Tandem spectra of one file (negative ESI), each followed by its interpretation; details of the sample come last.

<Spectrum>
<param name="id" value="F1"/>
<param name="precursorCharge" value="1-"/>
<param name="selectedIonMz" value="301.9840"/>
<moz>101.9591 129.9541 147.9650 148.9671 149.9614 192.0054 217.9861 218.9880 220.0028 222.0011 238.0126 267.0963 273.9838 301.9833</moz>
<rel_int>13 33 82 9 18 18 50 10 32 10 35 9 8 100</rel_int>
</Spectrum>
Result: Unknown. RT = 195 s Energy setting: 40.

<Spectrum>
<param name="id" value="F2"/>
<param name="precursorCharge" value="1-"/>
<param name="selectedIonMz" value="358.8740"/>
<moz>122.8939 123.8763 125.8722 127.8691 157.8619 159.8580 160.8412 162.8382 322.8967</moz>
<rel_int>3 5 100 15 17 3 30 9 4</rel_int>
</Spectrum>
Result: Likely inorganic or metal-containing ion. Confidence 0.80. RT = 195 s Energy setting: 40.

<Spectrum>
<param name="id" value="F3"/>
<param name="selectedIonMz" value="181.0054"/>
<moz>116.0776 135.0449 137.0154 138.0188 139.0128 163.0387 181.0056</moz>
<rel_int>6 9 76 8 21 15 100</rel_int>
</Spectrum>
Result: Best ion formula, uncertain: C9H6ClO2-. May be an in-source fragment. Confidence 0.52. RT = 195 s Energy setting: 40.
Assigned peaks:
  181.0056 C9H6ClO2- precursor
  137.0154 C8H6Cl- (CO2 lost)

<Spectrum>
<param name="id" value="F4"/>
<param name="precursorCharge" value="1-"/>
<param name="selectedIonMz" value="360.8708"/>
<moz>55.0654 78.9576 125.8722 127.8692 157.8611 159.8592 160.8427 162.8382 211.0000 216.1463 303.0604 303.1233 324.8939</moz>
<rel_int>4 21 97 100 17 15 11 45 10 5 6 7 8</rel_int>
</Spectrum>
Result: Likely inorganic or metal-containing ion. Confidence 0.80. RT = 195 s Energy setting: 40.

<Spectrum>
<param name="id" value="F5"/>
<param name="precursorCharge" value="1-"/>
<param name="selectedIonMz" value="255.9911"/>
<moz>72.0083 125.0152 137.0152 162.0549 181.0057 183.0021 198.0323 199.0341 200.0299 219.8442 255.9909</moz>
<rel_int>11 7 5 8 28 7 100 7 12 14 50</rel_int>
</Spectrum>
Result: Best ion formula, uncertain: C9H9Cl2NNaO2-. Another ion of the same compound would help confirm this. Confidence 0.70. RT = 195 s Energy setting: 40.
Assigned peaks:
  255.9909 C9H9Cl2NNaO2- precursor
  198.0323 C9H9ClNO2- (ClNa lost)
  181.0057 C9H6ClO2- (H3ClNNa lost)
  137.0152 C8H6Cl- (CH3ClNNaO2 lost)
  125.0152 C7H6Cl- (C2H3ClNNaO2 lost)
  72.0083 C2H2NO2- (C7H7Cl2Na lost)

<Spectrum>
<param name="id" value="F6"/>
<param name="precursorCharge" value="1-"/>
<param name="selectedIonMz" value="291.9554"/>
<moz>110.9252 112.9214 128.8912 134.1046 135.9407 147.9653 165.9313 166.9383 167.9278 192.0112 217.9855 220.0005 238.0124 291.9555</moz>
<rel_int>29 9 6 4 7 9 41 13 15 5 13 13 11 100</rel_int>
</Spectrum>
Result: Likely inorganic or metal-containing ion. Confidence 0.80. RT = 196 s Energy setting: 40.

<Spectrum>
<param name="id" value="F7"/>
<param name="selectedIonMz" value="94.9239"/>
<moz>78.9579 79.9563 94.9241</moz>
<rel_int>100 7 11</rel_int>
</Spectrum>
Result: Likely inorganic or metal-containing ion. A better scan would help confirm this. Confidence 0.78. RT = 197 s Energy setting: 40.

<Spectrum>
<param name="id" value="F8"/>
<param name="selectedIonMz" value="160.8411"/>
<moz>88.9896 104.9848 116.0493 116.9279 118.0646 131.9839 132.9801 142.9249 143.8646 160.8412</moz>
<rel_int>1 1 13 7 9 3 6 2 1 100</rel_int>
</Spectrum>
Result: Likely inorganic or metal-containing ion. Confidence 0.80. RT = 197 s Energy setting: 40.

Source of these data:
Species: Homo sapiens
Mass spectrometer: Thermo Q Exactive HF-X Orbitrap
Sample metadata: material: gastric cancer cells; genotype: non-targeting control shRNA; method: negative ion mode; strain: SNU-668 Erastin-resistant; treatment: Control; chromatography: Reversed phase; ACQUITY UPLC HSS T3 (100 x 2.1 mm, 1.8 µm)
Project: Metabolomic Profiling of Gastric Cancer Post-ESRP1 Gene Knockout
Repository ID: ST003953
